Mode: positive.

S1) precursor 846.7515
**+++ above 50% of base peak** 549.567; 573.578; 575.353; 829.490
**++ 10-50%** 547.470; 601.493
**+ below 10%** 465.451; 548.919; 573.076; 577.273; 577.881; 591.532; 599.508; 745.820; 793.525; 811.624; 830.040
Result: Ion formula probably C53H100NO6+. Eluted at 1749 s.

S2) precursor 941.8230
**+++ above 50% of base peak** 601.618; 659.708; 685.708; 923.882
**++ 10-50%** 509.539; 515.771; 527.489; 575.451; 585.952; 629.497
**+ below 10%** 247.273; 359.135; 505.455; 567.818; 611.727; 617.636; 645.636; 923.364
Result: Ion formula probably C59H109N2O6+. This ion alone may not settle the call. Eluted at 1704 s.

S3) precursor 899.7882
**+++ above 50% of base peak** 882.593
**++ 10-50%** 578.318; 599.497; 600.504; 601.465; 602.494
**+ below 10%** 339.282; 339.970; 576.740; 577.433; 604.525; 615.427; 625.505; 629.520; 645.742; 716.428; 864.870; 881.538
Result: Ion formula probably C57H104NO6+. What was isolated is the M+1 isotope of that ion. Eluted at 1725 s.

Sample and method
Organism or sample type: Mus musculus
Instrument: LTQ-FT Thermo Scientific
Study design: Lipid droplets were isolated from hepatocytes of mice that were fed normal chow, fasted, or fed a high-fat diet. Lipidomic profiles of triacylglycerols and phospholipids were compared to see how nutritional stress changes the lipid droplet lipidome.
Run details: method: phospholipid positive mode LC-MS, FT-ICR; material: hepatocyte lipid droplets; genotype: wild type; treatment: fasted, normal chow diet
Study: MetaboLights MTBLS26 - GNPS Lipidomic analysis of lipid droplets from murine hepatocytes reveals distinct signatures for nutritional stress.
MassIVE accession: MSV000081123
